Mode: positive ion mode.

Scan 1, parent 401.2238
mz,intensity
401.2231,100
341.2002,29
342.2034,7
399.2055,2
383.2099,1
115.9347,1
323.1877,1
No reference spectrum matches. Ranked ion formulas (unconfirmed): C26H29N2O2+ (46% of fragment height). RT 2.7 min.

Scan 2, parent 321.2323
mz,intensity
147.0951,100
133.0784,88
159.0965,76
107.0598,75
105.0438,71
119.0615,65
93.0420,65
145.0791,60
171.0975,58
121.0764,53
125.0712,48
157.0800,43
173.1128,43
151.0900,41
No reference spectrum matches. Formula: undetermined. Fragments with one fitting formula: 107.0598 C6H7N2+. RT 3.2 min.

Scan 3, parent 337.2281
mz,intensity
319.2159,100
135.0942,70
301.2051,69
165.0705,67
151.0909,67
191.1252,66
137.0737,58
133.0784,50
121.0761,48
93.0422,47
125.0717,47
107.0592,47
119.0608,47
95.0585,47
Best ion formula, uncertain: C22H29N2O+. Some main peaks are unassigned, so the spectrum may be mixed. RT 3.6 min.

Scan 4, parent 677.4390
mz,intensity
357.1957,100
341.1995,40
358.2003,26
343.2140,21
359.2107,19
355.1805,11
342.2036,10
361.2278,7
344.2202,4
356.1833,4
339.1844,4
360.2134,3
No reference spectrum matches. Ranked ion formulas (unconfirmed): C37H61N2O9+ (95% of fragment height). RT 3.6 min.

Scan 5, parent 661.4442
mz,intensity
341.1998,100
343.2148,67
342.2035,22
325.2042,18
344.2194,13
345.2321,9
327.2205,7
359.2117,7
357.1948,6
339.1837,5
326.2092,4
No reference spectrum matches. Ranked ion formulas (unconfirmed): C37H61N2O8+ (96% of fragment height). RT 4.1 min.

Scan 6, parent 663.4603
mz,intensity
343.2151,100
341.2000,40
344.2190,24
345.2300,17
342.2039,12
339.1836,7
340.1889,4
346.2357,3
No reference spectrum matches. Ranked ion formulas (unconfirmed): C37H63N2O8+ (100% of fragment height). RT 4.4 min.

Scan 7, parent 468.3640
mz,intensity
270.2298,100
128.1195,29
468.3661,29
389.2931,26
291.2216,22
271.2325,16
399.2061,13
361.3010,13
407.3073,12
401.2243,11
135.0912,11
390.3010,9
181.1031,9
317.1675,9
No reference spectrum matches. Formula: undetermined. Fragments with one fitting formula: 135.0912 C8H11N2+. RT 4.5 min.

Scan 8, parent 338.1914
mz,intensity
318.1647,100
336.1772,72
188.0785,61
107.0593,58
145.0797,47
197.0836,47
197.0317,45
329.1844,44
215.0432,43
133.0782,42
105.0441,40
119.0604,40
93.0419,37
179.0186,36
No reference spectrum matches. Formula: undetermined. Fragments with one fitting formula: 119.0604 C7H7N2+. RT 4.6 min.

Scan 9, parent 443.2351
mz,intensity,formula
443.2350,100,C28H31N2O3+ precursor
383.2118,70,C26H27N2O+ (loss of C2H4O2)
399.2075,22,C26H27N2O2+ (loss of C2H4O)
385.2292,19,
401.2234,16,C26H29N2O2+ (loss of C2H2O)
441.2223,15,
384.2161,12,
341.2004,12,C24H25N2+ (loss of C4H6O3)
381.1933,11,
323.1849,11,
400.2083,9,
107.0600,7,C6H7N2+
159.0948,7,
382.1974,5,
Best ion formula, uncertain: C28H31N2O3+. A better scan would help confirm this. RT 4.8 min.

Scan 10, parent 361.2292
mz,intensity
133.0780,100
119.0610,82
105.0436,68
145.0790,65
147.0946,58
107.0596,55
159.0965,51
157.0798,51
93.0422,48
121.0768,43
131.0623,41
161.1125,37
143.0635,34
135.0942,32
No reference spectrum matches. Formula: undetermined. RT 5.2 min.

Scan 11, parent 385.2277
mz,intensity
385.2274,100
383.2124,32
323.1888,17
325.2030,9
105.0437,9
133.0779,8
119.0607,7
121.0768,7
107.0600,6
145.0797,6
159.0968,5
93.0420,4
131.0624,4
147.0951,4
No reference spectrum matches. Formula: undetermined. Fragments with one fitting formula: 119.0607 C7H7N2+, 107.0600 C6H7N2+. RT 5.4 min.

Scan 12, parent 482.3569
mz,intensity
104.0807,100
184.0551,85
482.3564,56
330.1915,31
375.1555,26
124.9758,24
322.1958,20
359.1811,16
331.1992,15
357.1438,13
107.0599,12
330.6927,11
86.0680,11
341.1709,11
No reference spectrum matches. Formula: undetermined. Fragments with one fitting formula: 107.0599 C6H7N2+. RT 5.6 min.

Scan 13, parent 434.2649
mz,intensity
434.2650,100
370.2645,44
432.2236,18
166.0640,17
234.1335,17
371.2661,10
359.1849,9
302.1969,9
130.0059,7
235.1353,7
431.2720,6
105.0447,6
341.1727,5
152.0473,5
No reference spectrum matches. Formula: undetermined. Fragments with one fitting formula: 105.0447 C6H5N2+. RT 5.7 min.

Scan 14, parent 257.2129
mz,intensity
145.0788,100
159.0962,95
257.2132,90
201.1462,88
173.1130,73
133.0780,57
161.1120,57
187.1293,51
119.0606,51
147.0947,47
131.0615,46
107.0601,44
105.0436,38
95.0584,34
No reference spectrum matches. Formula: undetermined. RT 5.8 min.

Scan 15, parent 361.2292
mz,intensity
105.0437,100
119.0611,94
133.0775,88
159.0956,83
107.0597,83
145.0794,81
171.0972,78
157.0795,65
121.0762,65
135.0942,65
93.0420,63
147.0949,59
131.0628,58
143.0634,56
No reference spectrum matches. Formula: undetermined. RT 6.0 min.

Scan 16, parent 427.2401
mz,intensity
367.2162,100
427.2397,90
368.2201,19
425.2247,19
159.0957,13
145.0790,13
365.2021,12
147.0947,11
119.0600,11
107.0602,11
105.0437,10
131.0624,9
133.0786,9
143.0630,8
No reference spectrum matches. Formula: undetermined. Fragments with one fitting formula: 119.0600 C7H7N2+, 107.0602 C6H7N2+. RT 6.0 min.

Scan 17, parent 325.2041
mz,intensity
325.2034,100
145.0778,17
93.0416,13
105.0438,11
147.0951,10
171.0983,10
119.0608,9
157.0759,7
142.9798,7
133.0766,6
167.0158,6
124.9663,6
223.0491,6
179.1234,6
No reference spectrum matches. Formula: undetermined. Fragments with one fitting formula: 157.0759 C10H9N2+, 119.0608 C7H7N2+. RT 7.1 min.

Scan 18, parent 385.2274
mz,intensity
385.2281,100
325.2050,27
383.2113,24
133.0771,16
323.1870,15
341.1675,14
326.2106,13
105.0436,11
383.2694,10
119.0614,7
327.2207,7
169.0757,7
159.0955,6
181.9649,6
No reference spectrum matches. Formula: undetermined. Precursor loses C2H4O2 to 325.2050. RT 7.3 min.

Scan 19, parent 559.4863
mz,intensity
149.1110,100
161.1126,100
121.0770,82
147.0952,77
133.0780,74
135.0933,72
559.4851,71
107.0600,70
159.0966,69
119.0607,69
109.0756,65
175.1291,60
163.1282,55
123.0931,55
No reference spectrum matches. Formula: undetermined. Fragments with one fitting formula: 119.0607 C7H7N2+, 109.0756 C6H9N2+, 107.0600 C6H7N2+. RT 7.5 min.

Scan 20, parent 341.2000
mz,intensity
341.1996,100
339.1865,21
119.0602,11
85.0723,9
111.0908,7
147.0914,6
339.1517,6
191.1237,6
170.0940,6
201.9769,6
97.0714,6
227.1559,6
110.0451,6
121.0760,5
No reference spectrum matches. Formula: undetermined. Fragments with one fitting formula: 147.0914 C9H11N2+, 119.0602 C7H7N2+. RT 7.8 min.

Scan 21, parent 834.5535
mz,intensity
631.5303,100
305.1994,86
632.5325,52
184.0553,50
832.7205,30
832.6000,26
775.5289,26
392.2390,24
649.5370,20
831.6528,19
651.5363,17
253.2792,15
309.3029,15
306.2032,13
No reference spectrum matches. Formula: undetermined. RT 8.5 min.

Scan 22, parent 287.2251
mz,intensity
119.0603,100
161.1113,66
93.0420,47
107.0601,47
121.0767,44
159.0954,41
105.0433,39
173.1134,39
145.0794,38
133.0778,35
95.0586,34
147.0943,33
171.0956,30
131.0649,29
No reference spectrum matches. Formula: undetermined. RT 8.7 min.

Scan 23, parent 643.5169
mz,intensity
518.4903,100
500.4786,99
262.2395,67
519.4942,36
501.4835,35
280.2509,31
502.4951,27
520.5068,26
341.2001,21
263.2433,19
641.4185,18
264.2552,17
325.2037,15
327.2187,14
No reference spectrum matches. Ranked ion formulas (unconfirmed): C38H67N4O4+ (75% of fragment height). Precursor loses C2H8NO4P to 502.4951. RT 8.8 min.

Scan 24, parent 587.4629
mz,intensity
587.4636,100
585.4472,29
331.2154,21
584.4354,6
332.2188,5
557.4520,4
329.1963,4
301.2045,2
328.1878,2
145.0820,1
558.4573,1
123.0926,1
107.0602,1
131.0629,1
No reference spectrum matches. Ranked ion formulas (unconfirmed): C32H63N2O7+ (49% of fragment height). If right, neutral C32H62N2O7, [M+H]+. Assuming C32H63N2O7+: main product ions: 557.4520 C31H61N2O6+, 329.1963 C17H29O6+, 123.0926 C7H11N2+. Precursor loses CH2O to 557.4520. RT 9.7 min.

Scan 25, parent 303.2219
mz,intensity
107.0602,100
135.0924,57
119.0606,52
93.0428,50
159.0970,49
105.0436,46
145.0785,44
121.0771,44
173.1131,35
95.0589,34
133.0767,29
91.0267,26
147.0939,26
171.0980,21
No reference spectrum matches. Formula: undetermined. RT 10.0 min.

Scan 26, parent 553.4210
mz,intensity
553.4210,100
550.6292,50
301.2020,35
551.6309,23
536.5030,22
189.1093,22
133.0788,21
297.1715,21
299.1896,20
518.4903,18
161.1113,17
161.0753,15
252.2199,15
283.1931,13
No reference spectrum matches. Formula: undetermined. RT 10.2 min.

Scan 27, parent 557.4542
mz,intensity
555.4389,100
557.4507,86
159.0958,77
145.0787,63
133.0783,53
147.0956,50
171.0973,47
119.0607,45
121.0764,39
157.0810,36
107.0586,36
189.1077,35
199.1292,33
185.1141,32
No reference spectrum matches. Formula: undetermined. Fragments with one fitting formula: 119.0607 C7H7N2+. RT 10.4 min.

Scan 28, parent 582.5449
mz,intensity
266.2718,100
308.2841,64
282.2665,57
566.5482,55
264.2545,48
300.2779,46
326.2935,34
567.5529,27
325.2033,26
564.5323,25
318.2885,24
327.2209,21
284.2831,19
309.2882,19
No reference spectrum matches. Formula: undetermined. Precursor loses H2O to 564.5323. RT 10.8 min.

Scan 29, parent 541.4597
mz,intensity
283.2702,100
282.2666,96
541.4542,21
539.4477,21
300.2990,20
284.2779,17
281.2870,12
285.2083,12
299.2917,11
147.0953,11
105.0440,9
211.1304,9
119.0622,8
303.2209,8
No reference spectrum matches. Formula: undetermined. RT 11.1 min.

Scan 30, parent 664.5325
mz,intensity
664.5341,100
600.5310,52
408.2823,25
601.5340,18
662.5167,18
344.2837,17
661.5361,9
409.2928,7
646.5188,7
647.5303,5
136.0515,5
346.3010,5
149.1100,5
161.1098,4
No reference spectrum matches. Formula: undetermined. RT 11.6 min.

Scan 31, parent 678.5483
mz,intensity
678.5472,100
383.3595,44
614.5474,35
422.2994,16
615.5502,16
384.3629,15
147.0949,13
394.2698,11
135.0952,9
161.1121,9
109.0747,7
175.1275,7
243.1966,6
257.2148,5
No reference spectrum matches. Formula: undetermined. RT 12.0 min.

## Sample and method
Organism or sample type: Sarcophyton glaucum
Acquired on: maXis
Study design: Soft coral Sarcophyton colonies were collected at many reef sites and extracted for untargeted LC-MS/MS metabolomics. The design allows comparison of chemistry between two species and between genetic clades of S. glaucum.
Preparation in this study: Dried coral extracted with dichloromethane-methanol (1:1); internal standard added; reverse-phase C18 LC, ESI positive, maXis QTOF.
Latitude and longitude as deposited: 7.83 N, 134.52 E
Method: C18 reverse phase, ESI positive, maXis
Genotype: clade F
Material: soft coral tissue, dried
Extract: dichloromethane-methanol (1:1)
Study: Sarcophyton coral samples from Palau
Keywords: coral
